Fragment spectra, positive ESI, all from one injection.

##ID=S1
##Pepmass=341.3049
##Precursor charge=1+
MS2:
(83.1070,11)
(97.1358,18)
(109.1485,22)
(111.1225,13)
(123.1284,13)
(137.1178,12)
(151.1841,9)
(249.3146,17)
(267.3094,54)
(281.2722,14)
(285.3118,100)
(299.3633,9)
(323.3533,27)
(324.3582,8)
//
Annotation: Tentative composition C21H41O3+. A better scan would help confirm this. RT = 65.1 min

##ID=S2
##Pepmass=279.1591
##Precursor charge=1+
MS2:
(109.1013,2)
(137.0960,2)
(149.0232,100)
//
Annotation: [M+H]+ of C16H22O4; a weak lead is Dibutyl phthalate, CCCCOC(=O)c1ccccc1C(=O)OCCCC or something close to it. RT = 65.1 min.
Annotated peaks: m/z 149.0232 C8H5O3+
Possible structures for C16H22O4 [M+H]+ (probability): 52% Dibutyl phthalate, CCCCOC(=O)c1ccccc1C(=O)OCCCC | 7% Diisobutyl phthalate, CC(C)COC(=O)c1ccccc1C(=O)OCC(C)C | 5% MEHP, CCCCC(CC)COC(=O)c1ccccc1C(=O)O | 36% other

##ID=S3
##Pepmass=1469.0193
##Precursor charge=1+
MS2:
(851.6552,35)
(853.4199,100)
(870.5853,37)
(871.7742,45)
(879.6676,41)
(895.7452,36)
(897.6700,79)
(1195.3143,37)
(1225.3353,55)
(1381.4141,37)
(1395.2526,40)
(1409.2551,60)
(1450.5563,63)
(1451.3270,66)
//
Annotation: Tentative composition C81H146NO17P2+. The selected precursor is its M+2 isotope peak. RT = 65.1 min

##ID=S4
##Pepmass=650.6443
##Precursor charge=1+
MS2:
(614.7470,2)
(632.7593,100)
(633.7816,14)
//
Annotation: Reads as inorganic or metal-containing ion. RT = 65.2 min

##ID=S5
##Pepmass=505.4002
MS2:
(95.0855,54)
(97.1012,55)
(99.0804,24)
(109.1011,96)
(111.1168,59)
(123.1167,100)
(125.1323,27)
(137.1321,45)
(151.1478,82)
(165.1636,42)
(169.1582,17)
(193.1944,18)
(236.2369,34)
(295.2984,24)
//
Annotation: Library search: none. Ranked ion formulas (unconfirmed): C30H53N2O4+ (score 0.61, explains 93%). If right, neutral C30H52N2O4, [M+H]+. If C30H53N2O4+: assigned ions: 295.2984 C20H39O+, 236.2369 C16H30N+, 193.1944 C14H25+, 169.1582 C11H21O+, 165.1636 C12H21+, 151.1478 C11H19+, 137.1321 C10H17+, 125.1323 C9H17+, 123.1167 C9H15+, 111.1168 C8H15+, 109.1011 C8H13+, 99.0804 C6H11O+, 97.1012 C7H13+, 95.0855 C7H11+. RT = 65.2 min

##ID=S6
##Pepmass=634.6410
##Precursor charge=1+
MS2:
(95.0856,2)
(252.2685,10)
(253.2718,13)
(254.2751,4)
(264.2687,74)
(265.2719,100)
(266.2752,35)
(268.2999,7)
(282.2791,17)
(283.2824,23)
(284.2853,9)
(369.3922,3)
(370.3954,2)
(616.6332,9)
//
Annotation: Reads as inorganic or metal-containing ion. A better scan would help confirm this. RT = 65.2 min

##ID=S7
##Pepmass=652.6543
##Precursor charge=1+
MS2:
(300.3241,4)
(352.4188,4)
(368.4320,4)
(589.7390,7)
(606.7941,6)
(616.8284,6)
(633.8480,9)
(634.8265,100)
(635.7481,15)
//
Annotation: Reads as inorganic or metal-containing ion. A better scan would help confirm this. RT = 65.3 min

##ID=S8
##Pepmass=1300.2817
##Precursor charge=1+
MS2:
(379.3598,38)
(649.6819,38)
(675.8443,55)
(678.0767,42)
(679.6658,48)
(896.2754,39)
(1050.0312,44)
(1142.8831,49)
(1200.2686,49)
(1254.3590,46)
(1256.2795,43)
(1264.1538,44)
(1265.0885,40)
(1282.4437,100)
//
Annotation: Tentative composition C84H167N2O6+. Another ion of the same compound would help confirm this. Some main peaks are unassigned, so the spectrum may be mixed. RT = 65.3 min

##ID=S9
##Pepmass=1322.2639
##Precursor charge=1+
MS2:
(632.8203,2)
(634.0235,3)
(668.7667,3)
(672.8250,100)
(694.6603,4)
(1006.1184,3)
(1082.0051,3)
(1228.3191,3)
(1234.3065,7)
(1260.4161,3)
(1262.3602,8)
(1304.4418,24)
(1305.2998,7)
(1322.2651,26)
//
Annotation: Tentative composition C84H166N2NaO6+. Another ion of the same compound would help confirm this. Some main peaks are unassigned, so the spectrum may be mixed. RT = 65.4 min

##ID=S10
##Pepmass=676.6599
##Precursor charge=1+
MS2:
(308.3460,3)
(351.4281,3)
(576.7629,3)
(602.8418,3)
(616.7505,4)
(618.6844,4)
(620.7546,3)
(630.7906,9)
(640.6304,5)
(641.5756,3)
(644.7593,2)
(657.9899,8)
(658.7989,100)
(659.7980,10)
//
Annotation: Reads as inorganic or metal-containing ion. RT = 65.4 min

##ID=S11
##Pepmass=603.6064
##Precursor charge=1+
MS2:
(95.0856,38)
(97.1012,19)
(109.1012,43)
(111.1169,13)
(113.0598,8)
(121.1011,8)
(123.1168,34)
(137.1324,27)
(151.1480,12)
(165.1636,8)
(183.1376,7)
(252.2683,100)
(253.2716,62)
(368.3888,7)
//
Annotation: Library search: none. Formula: undetermined. Low-mass fragments fit 165.1636 C12H21+, 151.1480 C11H19+, 137.1324 C10H17+, 123.1168 C9H15+, 121.1011 C9H13+, 111.1169 C8H15+, 109.1012 C8H13+, 97.1012 C7H13+, 95.0856 C7H11+. RT = 65.4 min

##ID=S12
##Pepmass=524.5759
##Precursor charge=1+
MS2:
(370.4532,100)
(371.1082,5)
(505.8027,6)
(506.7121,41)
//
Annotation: Tentative composition C35H74NO+. A better scan would help confirm this. RT = 65.5 min

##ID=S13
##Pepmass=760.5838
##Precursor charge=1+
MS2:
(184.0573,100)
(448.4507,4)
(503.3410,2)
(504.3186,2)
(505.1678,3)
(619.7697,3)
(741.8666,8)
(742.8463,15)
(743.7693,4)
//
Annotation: The ion is C42H83NO8P+. RT = 65.6 min

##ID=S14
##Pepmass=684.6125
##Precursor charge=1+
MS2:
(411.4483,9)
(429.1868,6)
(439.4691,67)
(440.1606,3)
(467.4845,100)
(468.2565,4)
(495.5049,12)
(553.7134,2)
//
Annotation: Ion C41H82NO6+, likely [M+NH4]+ of C41H78O6; structure open. Class: Glycerolipids. A better scan would help confirm this. RT = 65.6 min.
Annotated peaks: m/z 467.4845 C31H63O2+

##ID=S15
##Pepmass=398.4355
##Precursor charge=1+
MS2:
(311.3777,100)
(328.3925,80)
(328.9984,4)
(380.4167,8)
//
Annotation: Tentative composition C26H56NO+. A better scan would help confirm this. Some main peaks are unassigned, so the spectrum may be mixed. RT = 65.7 min

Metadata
Sample origin: Homo sapiens
MS platform: LTQ Orbitrap Velos
Study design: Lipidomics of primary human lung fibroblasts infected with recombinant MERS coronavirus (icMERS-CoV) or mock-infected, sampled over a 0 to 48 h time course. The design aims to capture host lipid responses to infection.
Treatment: mock infection (control)
Method: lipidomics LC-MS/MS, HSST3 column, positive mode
Time: 36 h
Material: primary lung fibroblasts
Dataset: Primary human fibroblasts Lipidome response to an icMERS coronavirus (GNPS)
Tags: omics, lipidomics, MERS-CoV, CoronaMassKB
